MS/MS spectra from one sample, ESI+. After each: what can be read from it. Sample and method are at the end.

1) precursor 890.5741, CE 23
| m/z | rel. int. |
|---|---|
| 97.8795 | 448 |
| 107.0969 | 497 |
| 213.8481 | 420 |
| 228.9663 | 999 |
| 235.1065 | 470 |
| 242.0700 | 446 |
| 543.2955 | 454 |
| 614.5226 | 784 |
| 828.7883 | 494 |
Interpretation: The ion is C46H85NO13P+. This ion alone may not settle the call. Eluted at 6.5 min.

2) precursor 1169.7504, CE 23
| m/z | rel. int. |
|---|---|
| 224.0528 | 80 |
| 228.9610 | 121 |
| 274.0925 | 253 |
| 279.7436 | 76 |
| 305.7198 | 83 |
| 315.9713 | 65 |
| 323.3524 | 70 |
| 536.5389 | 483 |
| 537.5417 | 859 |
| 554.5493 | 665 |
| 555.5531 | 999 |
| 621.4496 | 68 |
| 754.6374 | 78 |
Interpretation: Tentative composition C58H109N2O21+. Much of the strong signal is not assigned to this ion. Eluted at 6.2 min.

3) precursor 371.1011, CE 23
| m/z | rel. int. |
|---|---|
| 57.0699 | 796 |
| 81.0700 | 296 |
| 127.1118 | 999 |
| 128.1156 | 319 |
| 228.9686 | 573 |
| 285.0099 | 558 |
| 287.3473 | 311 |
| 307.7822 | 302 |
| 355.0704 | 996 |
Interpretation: Reads as siloxane background ion. Confidence 0.95. Eluted at 6.2 min.

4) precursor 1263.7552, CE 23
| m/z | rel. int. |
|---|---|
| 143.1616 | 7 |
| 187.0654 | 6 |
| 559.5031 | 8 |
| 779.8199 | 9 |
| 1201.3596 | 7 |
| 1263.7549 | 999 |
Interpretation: Tentative composition C61H112N2NaO23+. This ion alone may not settle the call. Eluted at 6.4 min.

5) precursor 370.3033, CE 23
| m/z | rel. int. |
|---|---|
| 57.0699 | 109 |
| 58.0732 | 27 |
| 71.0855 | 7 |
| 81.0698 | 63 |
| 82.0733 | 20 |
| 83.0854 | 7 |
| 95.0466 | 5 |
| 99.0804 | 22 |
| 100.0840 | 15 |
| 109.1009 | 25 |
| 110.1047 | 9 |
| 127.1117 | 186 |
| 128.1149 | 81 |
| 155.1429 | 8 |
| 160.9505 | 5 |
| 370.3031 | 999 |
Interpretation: Tentative composition C22H41O4+. Eluted at 6.1 min.

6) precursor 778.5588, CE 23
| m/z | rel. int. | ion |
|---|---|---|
| 113.9770 | 94 |  |
| 184.0734 | 999 | C5H15NO4P+ |
| 228.9673 | 224 |  |
| 268.8590 | 106 |  |
| 344.7473 | 124 |  |
| 398.9835 | 107 |  |
| 531.8123 | 103 |  |
| 551.4326 | 100 |  |
| 632.9435 | 108 |  |
Interpretation: Tentatively the lipid PS 35:0 (C41H80NO10P, [M+H]+). Confidence 0.63. Eluted at 6.3 min.

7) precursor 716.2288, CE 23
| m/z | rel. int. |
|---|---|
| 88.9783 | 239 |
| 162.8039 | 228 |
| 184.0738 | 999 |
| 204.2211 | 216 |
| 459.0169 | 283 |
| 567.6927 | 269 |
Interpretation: Ranked ion formulas (unconfirmed): C31H43NO16P+ (score 0.18, explains 58%). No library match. Eluted at 6.3 min.

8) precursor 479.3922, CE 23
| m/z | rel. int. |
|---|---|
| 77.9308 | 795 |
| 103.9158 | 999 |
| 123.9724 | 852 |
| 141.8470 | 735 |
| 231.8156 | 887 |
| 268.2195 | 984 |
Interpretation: Tentative composition C29H52NO4+. The selected precursor is its M+1 isotope peak. Eluted at 6.1 min.

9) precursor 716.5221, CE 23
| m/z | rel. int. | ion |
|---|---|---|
| 184.0734 | 999 | C5H15NO4P+ |
| 716.5214 | 190 | C39H75NO8P+ (precursor) |
Interpretation: C39H75NO8P+; most likely C39H74NO8P as [M+H]+. No structure assigned. Class: Glycerophospholipids. This scan alone may not settle the call. Confidence 0.77. Eluted at 6.6 min.

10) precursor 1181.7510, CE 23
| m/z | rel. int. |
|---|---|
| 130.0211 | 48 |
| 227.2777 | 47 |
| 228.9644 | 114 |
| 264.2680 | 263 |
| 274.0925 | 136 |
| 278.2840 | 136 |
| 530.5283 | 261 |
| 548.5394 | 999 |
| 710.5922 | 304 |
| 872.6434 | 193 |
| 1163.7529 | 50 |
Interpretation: C59H109N2O21+; most likely C59H108N2O21 as [M+H]+. No structure assigned. Much of the strong signal is not assigned to this ion. Eluted at 6.3 min.

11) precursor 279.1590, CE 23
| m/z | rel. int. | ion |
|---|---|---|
| 57.0699 | 57 | C4H9+ |
| 149.0233 | 999 | C8H5O3+ |
| 161.0331 | 53 |  |
| 167.0341 | 160 | C8H7O4+ |
| 173.8726 | 50 |  |
| 189.2094 | 46 |  |
| 228.9679 | 119 |  |
Interpretation: [M+H]+ of C16H22O4; a weak lead is MEHP, CCCCC(CC)COC(=O)c1ccccc1C(=O)O or something close to it. Class: Benzene and substituted derivatives. Confidence 0.65. Eluted at 6.0 min.
Structure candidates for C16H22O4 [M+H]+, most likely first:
- MEHP, CCCCC(CC)COC(=O)c1ccccc1C(=O)O, p=33%
- Octyl hydrogen phthalate, CCCCCCCCOC(=O)c1ccccc1C(=O)O, p=4%
- none of these, p=63%

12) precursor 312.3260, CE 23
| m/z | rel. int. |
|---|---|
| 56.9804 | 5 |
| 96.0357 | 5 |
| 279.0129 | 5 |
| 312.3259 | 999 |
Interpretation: Tentative composition C20H42NO+. This scan alone may not settle the call. Eluted at 6.0 min.

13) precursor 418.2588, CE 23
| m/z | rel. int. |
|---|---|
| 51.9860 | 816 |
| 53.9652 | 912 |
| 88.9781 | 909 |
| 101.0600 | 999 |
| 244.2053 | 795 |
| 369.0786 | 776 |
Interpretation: Tentative composition C24H36NO5+. Eluted at 6.1 min.

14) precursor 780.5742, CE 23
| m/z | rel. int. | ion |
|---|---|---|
| 102.1278 | 348 |  |
| 156.1484 | 65 |  |
| 184.0733 | 999 | C5H15NO4P+ |
| 185.0772 | 117 |  |
| 205.9171 | 71 |  |
| 251.3129 | 69 |  |
| 278.9092 | 69 |  |
| 428.8462 | 85 |  |
| 601.7145 | 71 |  |
| 653.4756 | 88 | C34H70O9P+ |
| 712.5450 | 216 |  |
| 723.5421 | 86 |  |
Interpretation: Tentative composition C41H83NO10P+. This ion alone may not settle the call. Confidence 0.77. Eluted at 6.6 min.

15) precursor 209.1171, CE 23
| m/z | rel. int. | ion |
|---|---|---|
| 135.0803 | 768 | C9H11O+ (C3H6O2 lost) |
| 149.0234 | 21 |  |
| 209.1171 | 999 | C12H17O3+ (precursor) |
Interpretation: C12H17O3+; most likely C12H16O3 as [M+H]+. No structure assigned. Confidence 0.84. Eluted at 6.5 min.

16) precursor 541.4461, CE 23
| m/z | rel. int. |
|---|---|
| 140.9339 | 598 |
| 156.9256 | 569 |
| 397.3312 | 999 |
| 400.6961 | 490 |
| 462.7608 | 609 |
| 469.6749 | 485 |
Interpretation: Tentative composition C32H61O6+. Eluted at 6.1 min.

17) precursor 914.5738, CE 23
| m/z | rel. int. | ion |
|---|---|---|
| 202.0777 | 999 |  |
| 228.9632 | 205 |  |
| 488.7947 | 129 |  |
| 544.9720 | 153 |  |
| 568.4763 | 122 |  |
| 637.5168 | 300 | C35H74O7P+ |
| 651.4426 | 153 |  |
| 653.5104 | 149 | C35H74O8P+ |
| 839.8567 | 123 |  |
Interpretation: Tentative composition C48H85NO13P+. Class: Glycerophospholipids. This ion alone may not settle the call. Confidence 0.88. Eluted at 6.5 min.

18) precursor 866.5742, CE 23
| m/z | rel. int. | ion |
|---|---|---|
| 100.9479 | 123 |  |
| 111.0875 | 130 |  |
| 165.9706 | 134 |  |
| 184.0736 | 247 | C5H15NO4P+ |
| 202.0775 | 999 |  |
| 212.9127 | 128 |  |
| 226.0918 | 116 | C7H16NO7+ |
| 344.7621 | 131 |  |
| 425.7615 | 121 |  |
| 478.8453 | 125 |  |
| 536.8474 | 160 |  |
| 663.9761 | 145 |  |
| 713.3784 | 128 |  |
Interpretation: Tentative composition C44H85NO13P+. Class: Glycerophospholipids. This ion alone may not settle the call. Confidence 0.85. Eluted at 6.5 min.

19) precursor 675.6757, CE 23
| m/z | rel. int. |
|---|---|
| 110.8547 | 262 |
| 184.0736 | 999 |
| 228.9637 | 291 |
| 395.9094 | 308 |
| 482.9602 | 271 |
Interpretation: Reads as inorganic or metal-containing ion. Confidence 0.65. Eluted at 6.1 min.

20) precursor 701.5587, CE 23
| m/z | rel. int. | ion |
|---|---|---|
| 184.0733 | 999 | C5H15NO4P+ |
| 701.5596 | 27 | C39H78N2O6P+ (precursor) |
Interpretation: [M+H]+ of SM 34:2;O2, C39H77N2O6P. This scan alone may not settle the call. Confidence 0.92. Eluted at 6.4 min.

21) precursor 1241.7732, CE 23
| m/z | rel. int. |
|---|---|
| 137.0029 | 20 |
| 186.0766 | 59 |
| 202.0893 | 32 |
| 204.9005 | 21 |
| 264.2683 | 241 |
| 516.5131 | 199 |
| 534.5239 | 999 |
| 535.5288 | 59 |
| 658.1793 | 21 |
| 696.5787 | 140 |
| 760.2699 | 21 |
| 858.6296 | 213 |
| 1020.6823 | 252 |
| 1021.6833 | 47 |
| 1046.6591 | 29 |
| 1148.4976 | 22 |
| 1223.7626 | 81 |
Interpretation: The ion is C61H113N2O23+. Much of the strong signal is not assigned to this ion. Eluted at 6.4 min.

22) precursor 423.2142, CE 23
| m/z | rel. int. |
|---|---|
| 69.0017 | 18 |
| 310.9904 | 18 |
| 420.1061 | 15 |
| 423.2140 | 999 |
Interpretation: Tentative composition C24H32NaO5+. This ion alone may not settle the call. Eluted at 6.4 min.

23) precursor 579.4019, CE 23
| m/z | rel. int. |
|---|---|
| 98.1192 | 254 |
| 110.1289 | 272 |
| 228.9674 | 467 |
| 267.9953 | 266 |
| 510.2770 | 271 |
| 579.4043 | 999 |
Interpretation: The ion is C32H60KO6+. This ion alone may not settle the call. Eluted at 6.1 min.

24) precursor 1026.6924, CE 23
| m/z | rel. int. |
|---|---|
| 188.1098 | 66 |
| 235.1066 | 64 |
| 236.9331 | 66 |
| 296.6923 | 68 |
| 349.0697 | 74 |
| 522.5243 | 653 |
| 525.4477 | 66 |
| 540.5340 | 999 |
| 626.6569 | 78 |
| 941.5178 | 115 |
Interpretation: Tentative composition C52H100NO18+. Much of the strong signal is not assigned to this ion. Eluted at 6.5 min.

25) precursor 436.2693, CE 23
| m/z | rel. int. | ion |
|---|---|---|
| 144.1421 | 157 |  |
| 158.9998 | 130 |  |
| 202.0779 | 999 | C16H10+• |
| 203.0813 | 154 |  |
| 228.9676 | 260 |  |
| 339.9141 | 150 |  |
Interpretation: Tentative composition C24H38NO6+. This ion alone may not settle the call. Confidence 0.66. Eluted at 6.3 min.

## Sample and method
Sample origin: Homo sapiens
MS platform: Thermo Orbitrap Exploris 240
Sample metadata: strain: HFF-hTERT fibroblasts; time: 48 hours post infection; treatment: HCMV infection (TB40/E-GFP); material: cultured fibroblast cells; sample source: Primary human fibroblast cells (HFF)
Data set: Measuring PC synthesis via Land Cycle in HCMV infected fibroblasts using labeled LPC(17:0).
